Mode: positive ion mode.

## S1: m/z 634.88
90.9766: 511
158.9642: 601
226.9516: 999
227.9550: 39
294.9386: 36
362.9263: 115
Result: Reads as inorganic or metal-containing ion. (p = 0.80). RT = 12.7 min

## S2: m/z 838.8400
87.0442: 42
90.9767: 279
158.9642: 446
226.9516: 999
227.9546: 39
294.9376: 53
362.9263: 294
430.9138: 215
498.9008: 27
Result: Probably not a sample metabolite as such: salt cluster ion, C12H8O20F6Na11+. A better scan would help confirm this. (p = 0.82). RT = 12.7 min

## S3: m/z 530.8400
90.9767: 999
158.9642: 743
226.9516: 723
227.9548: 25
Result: Probably not a sample metabolite as such: salt cluster ion, C5H9O12Cl2Na7K+. (p = 0.85). RT = 12.6 min

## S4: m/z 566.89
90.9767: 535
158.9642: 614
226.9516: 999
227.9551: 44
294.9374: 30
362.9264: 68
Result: Reads as inorganic or metal-containing ion. (p = 0.80). RT = 12.7 min

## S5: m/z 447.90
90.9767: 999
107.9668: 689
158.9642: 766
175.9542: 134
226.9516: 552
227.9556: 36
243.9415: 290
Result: Reads as inorganic or metal-containing ion. (p = 0.80). RT = 12.7 min

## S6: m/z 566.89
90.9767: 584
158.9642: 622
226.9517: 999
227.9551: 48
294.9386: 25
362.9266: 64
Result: Reads as inorganic or metal-containing ion. (p = 0.80). RT = 13.0 min

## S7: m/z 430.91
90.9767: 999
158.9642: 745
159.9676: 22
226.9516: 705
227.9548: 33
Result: Reads as inorganic or metal-containing ion. (p = 0.80). RT = 12.9 min

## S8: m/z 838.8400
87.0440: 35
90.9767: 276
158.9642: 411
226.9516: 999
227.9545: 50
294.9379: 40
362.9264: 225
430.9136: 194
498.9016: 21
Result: Probably not a sample metabolite as such: salt cluster ion, C12H8O20F6Na11+. A better scan would help confirm this. (p = 0.81). RT = 12.6 min

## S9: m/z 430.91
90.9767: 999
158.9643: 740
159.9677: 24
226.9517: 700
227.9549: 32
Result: Reads as inorganic or metal-containing ion. (p = 0.80). RT = 12.8 min

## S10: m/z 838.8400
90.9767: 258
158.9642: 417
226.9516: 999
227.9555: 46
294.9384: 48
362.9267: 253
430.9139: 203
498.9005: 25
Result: Probably not a sample metabolite as such: salt cluster ion, C12H8O20F6Na11+. A better scan would help confirm this. (p = 0.81). RT = 12.9 min

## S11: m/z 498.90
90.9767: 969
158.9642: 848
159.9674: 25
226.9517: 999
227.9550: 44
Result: Probably not a sample metabolite as such: salt cluster ion, C7H3O10F6Na6+. (p = 0.96). RT = 12.7 min

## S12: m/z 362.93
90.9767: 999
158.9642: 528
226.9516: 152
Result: Probably not a sample metabolite as such: salt cluster ion, C2H9O10SNa6+. (p = 0.97). RT = 12.7 min

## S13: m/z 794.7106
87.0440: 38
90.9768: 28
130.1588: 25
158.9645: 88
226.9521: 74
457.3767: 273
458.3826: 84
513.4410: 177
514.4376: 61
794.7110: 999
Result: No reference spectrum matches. No confident formula. By mass alone: 130.1588 C8H20N+, 87.0440 C4H7O2+. RT = 12.9 min

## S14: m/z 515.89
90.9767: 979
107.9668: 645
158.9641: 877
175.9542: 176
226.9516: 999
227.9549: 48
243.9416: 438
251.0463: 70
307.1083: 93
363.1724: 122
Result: Reads as inorganic or metal-containing ion. (p = 0.80). RT = 12.7 min

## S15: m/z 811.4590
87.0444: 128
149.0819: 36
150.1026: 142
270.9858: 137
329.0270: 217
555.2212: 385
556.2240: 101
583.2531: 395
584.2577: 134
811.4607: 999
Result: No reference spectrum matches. No confident formula. By mass alone: 150.1026 C8H12N3+, 87.0444 C4H7O2+. RT = 12.8 min

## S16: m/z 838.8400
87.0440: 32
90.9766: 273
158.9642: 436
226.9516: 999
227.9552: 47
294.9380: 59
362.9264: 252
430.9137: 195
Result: Probably not a sample metabolite as such: salt cluster ion, C12H8O20F6Na11+. A better scan would help confirm this. (p = 0.77). RT = 12.9 min

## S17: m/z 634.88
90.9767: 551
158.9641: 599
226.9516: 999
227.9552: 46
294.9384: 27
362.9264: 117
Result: Reads as inorganic or metal-containing ion. (p = 0.80). RT = 12.8 min

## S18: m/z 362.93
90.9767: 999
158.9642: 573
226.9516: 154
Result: Probably not a sample metabolite as such: salt cluster ion, C2H9O10SNa6+. (p = 0.97). RT = 12.8 min

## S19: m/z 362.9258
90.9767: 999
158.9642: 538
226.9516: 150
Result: Probably not a sample metabolite as such: salt cluster ion, C5H5O10Na6+. (p = 0.94). RT = 12.9 min

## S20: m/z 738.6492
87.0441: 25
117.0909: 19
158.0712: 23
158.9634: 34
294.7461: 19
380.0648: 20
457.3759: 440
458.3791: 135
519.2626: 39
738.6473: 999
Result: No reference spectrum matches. No confident formula. By mass alone: 158.0712 C9H8N3+, 87.0441 C4H7O2+. RT = 12.8 min

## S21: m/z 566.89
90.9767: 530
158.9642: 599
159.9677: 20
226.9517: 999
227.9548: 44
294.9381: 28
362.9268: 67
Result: Reads as inorganic or metal-containing ion. (p = 0.80). RT = 12.8 min

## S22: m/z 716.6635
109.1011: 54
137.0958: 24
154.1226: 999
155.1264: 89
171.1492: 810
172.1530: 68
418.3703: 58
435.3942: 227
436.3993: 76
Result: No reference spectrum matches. No confident formula. By mass alone: 154.1226 C9H16NO+, 109.1011 C8H13+. RT = 12.6 min

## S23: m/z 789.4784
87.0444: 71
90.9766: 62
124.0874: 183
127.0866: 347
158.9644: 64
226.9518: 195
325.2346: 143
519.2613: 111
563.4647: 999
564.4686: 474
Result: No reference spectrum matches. No confident formula. By mass alone: 127.0866 C6H11N2O+, 87.0444 C4H7O2+. RT = 12.7 min

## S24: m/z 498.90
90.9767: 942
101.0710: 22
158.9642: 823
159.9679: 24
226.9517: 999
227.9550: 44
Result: Probably not a sample metabolite as such: salt cluster ion, C7H3O10F6Na6+. (p = 0.96). RT = 12.9 min

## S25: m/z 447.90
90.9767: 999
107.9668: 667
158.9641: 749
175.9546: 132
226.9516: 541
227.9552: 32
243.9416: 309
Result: Reads as inorganic or metal-containing ion. (p = 0.80). RT = 12.9 min

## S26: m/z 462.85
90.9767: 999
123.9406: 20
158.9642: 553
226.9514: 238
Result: Probably not a sample metabolite as such: salt cluster ion, C4H8O10Cl2Na6K+. (p = 0.87). RT = 12.9 min

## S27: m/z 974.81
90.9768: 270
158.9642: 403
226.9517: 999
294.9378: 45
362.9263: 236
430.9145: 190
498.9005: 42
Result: Probably not a sample metabolite as such: salt cluster ion, C14H10O24F6Na13+. (p = 0.88). RT = 12.9 min

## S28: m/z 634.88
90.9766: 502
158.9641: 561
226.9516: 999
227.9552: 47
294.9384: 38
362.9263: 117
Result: Reads as inorganic or metal-containing ion. (p = 0.80). RT = 13.0 min

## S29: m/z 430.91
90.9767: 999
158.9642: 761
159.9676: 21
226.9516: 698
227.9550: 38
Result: Reads as inorganic or metal-containing ion. (p = 0.80). RT = 12.7 min

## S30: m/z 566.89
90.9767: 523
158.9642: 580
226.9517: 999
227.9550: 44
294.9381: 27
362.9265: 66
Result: Reads as inorganic or metal-containing ion. (p = 0.80). RT = 12.9 min

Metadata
Source given for the study: environmental samples
Mass spectrometer: Q Exactive
Preparation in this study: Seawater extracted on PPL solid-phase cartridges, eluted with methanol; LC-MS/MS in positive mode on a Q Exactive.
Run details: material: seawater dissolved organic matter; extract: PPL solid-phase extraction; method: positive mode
Study: Marine DOM Hawaii K-Bay Survey
